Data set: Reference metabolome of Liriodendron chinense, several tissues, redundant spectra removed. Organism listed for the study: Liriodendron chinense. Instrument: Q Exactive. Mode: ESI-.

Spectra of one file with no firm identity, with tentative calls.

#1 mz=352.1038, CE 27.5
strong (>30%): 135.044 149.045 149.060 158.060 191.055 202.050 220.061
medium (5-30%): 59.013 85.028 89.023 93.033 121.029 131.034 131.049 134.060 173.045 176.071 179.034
C16H18NO8-; most likely C16H19NO8 as [M-H]-. No structure assigned.

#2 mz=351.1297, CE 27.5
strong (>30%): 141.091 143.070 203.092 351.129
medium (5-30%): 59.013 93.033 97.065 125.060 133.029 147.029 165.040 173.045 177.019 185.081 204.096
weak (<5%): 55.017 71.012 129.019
Ion formula probably C14H23O10-.

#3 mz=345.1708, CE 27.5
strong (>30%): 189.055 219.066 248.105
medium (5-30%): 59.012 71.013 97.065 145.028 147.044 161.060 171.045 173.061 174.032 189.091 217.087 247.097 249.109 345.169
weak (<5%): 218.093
C20H25O5-; most likely C20H26O5 as [M-H]-. No structure assigned. Estimated probability 0.83.
Peak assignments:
- 171.045 C11H7O2-
- 173.061 C11H9O2-
- 189.055 C11H9O3-
- 217.087 C13H13O3-
- 219.066 C12H11O4-
- 247.097 C14H15O4- loss of C6H10O
- 248.105 C14H16O4-•
- 345.169 C20H25O5- precursor

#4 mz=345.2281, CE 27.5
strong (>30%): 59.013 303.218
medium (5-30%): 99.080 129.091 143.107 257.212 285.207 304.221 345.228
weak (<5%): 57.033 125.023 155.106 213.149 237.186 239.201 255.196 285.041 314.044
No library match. No confident formula. Precursor loses C2H2O to 303.218, C2H4O2 to 285.207.

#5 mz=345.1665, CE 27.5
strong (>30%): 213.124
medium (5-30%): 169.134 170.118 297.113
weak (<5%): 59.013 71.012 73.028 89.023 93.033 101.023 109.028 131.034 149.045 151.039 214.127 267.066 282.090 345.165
Ion formula probably C15H25N2O7-. Estimated probability 0.78.
Peak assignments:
- 169.134 C9H17N2O-
- 213.124 C10H17N2O3-
- 345.165 C15H25N2O7- precursor

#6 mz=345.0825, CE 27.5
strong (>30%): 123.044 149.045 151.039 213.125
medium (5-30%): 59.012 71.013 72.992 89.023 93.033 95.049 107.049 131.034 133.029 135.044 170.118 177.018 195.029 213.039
Composition C14H17O10-; not identified further.

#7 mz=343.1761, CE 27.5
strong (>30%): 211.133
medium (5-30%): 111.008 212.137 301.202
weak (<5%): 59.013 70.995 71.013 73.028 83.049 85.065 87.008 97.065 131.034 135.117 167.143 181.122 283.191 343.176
Ion formula probably C17H27O7-. This spectrum alone may not be enough to confirm it. Estimated probability 0.65.
Peak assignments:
- 211.133 C12H19O3-
- 343.176 C17H27O7- precursor

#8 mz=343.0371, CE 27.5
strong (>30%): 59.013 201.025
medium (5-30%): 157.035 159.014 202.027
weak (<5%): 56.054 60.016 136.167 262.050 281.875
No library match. Tentative formulas, best first: C13H13Cl2N4O3- (66% of fragment height).

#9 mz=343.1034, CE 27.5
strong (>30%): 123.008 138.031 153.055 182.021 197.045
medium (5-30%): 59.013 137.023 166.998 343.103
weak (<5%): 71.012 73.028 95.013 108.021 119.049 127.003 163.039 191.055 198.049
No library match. No confident formula. Precursor loses C6H10O4 to 197.045. By mass alone: 138.031 C5H4N3O2-.

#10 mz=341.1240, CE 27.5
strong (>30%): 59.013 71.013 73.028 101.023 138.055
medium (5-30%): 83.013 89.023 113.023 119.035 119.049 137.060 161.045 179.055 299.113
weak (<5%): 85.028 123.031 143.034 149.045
Ion formula probably C16H21O8-. This spectrum alone may not be enough to confirm it.

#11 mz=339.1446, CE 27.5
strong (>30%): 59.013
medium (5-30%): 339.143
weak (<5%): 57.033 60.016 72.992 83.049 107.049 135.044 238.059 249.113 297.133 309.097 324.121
Ion formula probably C17H23O7-.

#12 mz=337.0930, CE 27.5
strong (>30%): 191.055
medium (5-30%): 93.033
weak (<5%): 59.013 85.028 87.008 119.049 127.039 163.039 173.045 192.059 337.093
C16H17O8-; most likely C16H18O8 as [M-H]-. No structure assigned. Likely class: Organooxygen compounds. Estimated probability 0.86.
Ranked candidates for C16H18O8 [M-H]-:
- O=C(C=Cc1ccc(O)cc1)OC1CC(O)(C(=O)O)CC(O)C1O 30%
- O=C(C=Cc1ccc(O)cc1)OC1(C(=O)O)CC(O)C(O)C(O)C1 17%
- O=C(C=Cc1ccc(O)cc1)OC(=O)C1(O)CC(O)C(O)C(O)C1 12%
- other 41%
Peak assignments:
- 191.055 C7H11O6-
- 337.093 C16H17O8- precursor

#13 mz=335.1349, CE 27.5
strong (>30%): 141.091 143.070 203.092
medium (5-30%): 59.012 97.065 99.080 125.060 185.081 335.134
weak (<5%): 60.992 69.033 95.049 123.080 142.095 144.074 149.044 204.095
C14H23O9-; most likely C14H24O9 as [M-H]-. No structure assigned.

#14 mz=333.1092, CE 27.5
strong (>30%): 289.119
medium (5-30%): 106.065 122.060 132.044 138.055 290.122 333.109
weak (<5%): 92.049 94.065 104.049 105.034 120.044 121.053 123.032 150.055 217.074 241.098 243.114
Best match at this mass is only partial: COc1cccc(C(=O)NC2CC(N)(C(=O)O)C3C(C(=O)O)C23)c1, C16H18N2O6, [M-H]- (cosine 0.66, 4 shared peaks). No confident formula. Precursor loses CO2 to 289.119.

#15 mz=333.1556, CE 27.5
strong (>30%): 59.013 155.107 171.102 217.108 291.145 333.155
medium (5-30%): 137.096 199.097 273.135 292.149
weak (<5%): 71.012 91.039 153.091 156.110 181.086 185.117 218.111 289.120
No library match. No confident formula. Precursor loses C2H2O to 291.145, C2H4O2 to 273.135.
